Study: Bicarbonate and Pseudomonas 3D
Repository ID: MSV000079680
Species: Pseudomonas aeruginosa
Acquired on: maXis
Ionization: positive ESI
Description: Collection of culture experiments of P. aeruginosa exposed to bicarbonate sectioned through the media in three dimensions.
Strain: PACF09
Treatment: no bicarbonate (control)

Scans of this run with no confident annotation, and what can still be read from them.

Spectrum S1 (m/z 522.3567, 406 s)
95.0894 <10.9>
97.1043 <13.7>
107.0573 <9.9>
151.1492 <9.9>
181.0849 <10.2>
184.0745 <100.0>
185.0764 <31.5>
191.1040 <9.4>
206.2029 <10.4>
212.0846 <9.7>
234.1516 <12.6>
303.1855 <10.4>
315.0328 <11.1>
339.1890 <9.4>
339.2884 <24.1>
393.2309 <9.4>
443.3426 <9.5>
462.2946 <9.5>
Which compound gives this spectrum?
Ion formula probably C26H53NO7P+. Estimated probability 0.57.
Peaks:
462.2946 = C23H45NO6P+ (C3H8O lost)
339.2884 = C21H39O3+
184.0745 = C12H10NO+
181.0849 = C10H13O3+

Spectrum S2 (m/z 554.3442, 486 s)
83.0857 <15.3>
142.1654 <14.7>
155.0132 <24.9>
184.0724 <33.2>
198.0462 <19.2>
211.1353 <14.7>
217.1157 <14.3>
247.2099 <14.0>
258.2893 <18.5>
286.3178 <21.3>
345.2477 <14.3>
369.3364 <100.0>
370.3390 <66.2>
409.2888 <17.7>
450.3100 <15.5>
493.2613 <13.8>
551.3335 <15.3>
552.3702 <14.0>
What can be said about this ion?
Ion formula probably C26H53NO9P+. Estimated probability 0.78.
Peaks:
409.2888 = C24H42O3P+
369.3364 = C23H45O3+
211.1353 = C15H17N+•
184.0724 = C5H15NO4P+
83.0857 = C6H11+

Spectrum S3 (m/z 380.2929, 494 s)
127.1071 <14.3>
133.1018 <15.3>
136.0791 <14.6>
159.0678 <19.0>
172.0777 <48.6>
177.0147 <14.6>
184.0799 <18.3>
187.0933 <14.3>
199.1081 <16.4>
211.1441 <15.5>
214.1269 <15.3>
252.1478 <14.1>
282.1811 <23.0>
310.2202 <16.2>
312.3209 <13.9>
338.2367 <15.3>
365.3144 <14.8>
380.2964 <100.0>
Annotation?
Ion formula probably C26H38NO+. This scan alone may not settle the call. Much of the strong signal is not assigned to this ion.

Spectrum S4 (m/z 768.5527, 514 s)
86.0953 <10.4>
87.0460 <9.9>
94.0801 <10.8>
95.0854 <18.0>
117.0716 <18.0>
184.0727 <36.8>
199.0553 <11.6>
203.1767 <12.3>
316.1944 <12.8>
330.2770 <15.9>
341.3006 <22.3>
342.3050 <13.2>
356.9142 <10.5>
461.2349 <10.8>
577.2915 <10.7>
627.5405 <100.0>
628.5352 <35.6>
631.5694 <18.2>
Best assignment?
Ion formula C43H79NO8P+; adduct and structure open.

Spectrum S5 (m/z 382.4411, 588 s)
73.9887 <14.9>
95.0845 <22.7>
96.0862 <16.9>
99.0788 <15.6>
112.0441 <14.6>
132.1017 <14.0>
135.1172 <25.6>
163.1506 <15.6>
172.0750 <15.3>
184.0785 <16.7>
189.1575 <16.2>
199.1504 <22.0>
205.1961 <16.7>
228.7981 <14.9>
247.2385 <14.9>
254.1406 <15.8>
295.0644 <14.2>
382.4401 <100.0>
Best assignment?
Ion formula probably C26H56N+. Much of the strong signal is not assigned to this ion.

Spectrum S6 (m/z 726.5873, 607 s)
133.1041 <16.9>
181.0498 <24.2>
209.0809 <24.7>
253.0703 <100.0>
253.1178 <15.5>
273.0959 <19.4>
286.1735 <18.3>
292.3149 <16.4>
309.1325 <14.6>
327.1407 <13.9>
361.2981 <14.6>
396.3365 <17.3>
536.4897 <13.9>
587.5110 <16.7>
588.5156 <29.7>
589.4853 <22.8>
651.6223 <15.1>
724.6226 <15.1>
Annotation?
Ion formula probably C42H80NO8+. Estimated probability 0.54.
Peaks:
588.5156 = C34H70NO6+
396.3365 = C28H44O+•
361.2981 = C23H39NO2+•
327.1407 = C16H23O7+
309.1325 = C16H21O6+
273.0959 = C12H17O7+
253.0703 = C12H13O6+
209.0809 = C11H13O4+
181.0498 = C9H9O4+

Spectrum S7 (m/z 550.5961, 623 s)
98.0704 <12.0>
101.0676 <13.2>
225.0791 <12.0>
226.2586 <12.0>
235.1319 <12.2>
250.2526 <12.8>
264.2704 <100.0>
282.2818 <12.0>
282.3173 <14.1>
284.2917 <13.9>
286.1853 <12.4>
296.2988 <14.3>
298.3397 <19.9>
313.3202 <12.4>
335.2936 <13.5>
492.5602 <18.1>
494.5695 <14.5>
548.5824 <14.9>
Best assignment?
Unknown.

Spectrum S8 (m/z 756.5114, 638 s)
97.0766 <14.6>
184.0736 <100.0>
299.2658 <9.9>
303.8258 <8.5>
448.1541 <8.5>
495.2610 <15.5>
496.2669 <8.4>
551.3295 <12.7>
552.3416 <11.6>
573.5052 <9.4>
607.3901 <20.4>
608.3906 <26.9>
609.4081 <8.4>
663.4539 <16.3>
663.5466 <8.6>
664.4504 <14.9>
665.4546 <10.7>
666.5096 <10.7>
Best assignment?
Low-mass fragments fit 97.0766 C5H9N2+.

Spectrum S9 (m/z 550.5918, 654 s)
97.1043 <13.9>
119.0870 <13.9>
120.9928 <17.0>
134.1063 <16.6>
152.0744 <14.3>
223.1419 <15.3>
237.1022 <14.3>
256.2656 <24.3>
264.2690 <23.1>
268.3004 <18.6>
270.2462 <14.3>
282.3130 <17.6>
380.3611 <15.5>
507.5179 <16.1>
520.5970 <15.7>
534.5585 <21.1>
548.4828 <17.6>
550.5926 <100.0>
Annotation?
Ion formula probably C37H76NO+. Much of the strong signal is not assigned to this ion.

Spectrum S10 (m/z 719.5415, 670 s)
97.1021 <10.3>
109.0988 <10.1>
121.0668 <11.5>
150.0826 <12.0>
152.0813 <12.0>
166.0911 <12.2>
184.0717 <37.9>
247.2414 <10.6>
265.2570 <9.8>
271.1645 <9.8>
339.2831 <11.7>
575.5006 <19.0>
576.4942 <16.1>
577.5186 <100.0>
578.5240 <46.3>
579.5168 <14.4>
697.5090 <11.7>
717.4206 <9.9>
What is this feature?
Ion formula probably C39H77NO8P+. What was isolated is the M+1 isotope of that ion. Estimated probability 0.78.

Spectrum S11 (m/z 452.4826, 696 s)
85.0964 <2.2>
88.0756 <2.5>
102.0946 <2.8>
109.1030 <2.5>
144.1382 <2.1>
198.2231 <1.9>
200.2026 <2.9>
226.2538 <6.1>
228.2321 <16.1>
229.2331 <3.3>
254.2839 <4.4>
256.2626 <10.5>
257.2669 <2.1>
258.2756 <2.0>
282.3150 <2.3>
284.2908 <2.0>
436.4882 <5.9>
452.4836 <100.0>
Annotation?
Likely formula C30H61NO ([M+H]+, ion C30H62NO+). Estimated probability 0.81.
Peaks:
452.4836 = C30H62NO+ precursor
282.3150 = C19H40N+
256.2626 = C16H34NO+
254.2839 = C17H36N+
228.2321 = C14H30NO+
226.2538 = C15H32N+
144.1382 = C8H18NO+
88.0756 = C4H10NO+
Chance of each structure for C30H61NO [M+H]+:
N-tetradecylhexadecanamide, CCCCCCCCCCCCCCCC(=O)NCCCCCCCCCCCCCC 0.33
N-hexadecyltetradecanamide, CCCCCCCCCCCCCCCCNC(=O)CCCCCCCCCCCCC 0.14
N-dodecyloctadecanamide, CCCCCCCCCCCCCCCCCC(=O)NCCCCCCCCCCCC 0.11
N-octadecyldodecanamide, CCCCCCCCCCCCCCCCCCNC(=O)CCCCCCCCCCC 0.09
something else 0.33

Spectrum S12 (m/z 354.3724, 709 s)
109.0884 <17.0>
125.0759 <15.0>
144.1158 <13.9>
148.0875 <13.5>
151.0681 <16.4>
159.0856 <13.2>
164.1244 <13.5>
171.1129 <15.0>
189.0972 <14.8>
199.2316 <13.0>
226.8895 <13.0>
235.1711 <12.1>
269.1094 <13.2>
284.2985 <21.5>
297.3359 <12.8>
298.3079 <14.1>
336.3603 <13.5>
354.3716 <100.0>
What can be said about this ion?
Losses from the precursor: H2O to 336.3603, C4H8 to 298.3079.

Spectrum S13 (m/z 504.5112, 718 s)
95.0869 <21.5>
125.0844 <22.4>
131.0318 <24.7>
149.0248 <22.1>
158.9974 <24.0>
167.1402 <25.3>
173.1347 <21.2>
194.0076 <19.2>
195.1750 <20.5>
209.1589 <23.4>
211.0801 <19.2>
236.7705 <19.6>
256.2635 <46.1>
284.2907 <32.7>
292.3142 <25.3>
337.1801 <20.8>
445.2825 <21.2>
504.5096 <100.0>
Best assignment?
Ion formula probably C32H67NNaO+. Another ion of the same compound would help confirm this. Much of the strong signal is not assigned to this ion.

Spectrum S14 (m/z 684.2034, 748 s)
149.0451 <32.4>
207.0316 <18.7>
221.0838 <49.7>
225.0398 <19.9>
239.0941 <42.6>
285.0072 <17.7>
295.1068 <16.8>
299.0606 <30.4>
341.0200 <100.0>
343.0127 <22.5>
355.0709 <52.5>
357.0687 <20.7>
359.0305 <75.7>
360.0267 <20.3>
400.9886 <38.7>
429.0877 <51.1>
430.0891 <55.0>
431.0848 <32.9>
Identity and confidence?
Likely siloxane background ion. Estimated probability 0.95.

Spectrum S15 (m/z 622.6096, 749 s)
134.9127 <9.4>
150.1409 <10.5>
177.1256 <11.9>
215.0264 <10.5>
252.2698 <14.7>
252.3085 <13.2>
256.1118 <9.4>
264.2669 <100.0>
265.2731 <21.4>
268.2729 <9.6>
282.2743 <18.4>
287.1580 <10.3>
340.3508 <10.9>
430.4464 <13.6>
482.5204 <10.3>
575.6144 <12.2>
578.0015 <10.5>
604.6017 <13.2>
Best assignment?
Likely formula C40H79NO3 ([M+H]+, ion C40H80NO3+).

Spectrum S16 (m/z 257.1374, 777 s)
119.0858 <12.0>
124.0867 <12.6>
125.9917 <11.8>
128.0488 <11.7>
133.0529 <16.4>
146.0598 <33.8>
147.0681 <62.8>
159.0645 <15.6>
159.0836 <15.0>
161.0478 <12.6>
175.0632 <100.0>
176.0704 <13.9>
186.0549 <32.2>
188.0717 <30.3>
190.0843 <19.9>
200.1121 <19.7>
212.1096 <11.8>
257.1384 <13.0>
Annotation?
Low-mass fragments fit 128.0488 C9H6N+, 119.0858 C9H11+.
